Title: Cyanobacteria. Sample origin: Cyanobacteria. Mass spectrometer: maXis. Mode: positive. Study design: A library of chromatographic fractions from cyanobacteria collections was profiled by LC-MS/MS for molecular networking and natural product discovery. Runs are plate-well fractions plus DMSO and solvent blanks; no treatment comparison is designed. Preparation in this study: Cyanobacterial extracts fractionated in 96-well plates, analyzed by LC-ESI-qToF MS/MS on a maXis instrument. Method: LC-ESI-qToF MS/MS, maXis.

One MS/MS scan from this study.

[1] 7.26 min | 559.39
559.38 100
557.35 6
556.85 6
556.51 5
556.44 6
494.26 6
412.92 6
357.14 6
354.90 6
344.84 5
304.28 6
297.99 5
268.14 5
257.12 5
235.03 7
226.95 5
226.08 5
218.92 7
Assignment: Ion formula probably C28H56NaO9+. This ion alone may not settle the call.
